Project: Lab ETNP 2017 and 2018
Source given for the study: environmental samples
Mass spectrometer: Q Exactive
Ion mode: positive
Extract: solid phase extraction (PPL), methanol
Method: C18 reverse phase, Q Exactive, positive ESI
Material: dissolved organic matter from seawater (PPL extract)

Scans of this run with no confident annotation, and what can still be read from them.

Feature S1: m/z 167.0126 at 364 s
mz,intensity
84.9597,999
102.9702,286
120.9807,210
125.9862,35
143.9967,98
Likely inorganic or metal-containing ion. Estimated probability 0.80.

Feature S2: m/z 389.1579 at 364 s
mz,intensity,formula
119.0857,22,C9H11+
157.1011,25,C12H13+
171.1171,29,C13H15+
173.0961,22,C12H13O+
195.1170,22,C15H15+
211.1117,21,C15H15O+
255.1386,23,C17H19O2+
265.1579,23,C19H21O+
269.1529,29,C18H21O2+
279.1386,21,C19H19O2+
283.1338,24,C18H19O3+
297.1489,30,C19H21O3+
297.1852,27,
307.1695,23,
325.1429,42,C20H21O4+
325.1799,48,
327.1577,39,
329.1754,47,
343.1540,63,C20H23O5+
343.1919,46,
345.1688,28,C20H25O5+
348.1464,34,
353.1372,27,C21H21O5+
353.1755,52,
357.1324,21,C20H21O6+
371.1478,123,C21H23O6+
371.1866,93,
389.1576,999,C21H25O7+ precursor
Best ion formula, uncertain: C21H25O7+. A better scan would help confirm this. Estimated probability 0.81.

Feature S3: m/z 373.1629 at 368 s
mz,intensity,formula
109.0649,12,C7H9O+
119.0858,12,C9H11+
121.0648,11,C8H9O+
157.1012,14,C12H13+
169.1016,11,C13H13+
171.1172,17,C13H15+
173.0964,13,C12H13O+
183.1176,12,C14H15+
225.1272,13,C16H17O+
239.1437,16,C17H19O+
263.1429,13,
267.1385,18,C18H19O2+
281.1540,21,C19H21O2+
285.1501,14,
291.1378,14,
299.1655,11,
309.1481,27,
309.1839,12,
311.1632,28,
327.1596,34,
327.1963,16,
332.1529,23,
337.1429,18,
337.1795,14,
338.1681,23,
355.1524,237,C19H24NaO5+
355.1903,21,
373.1635,999,C19H26NaO6+ precursor
Best ion formula, uncertain: C19H26NaO6+. A better scan would help confirm this. Estimated probability 0.77.
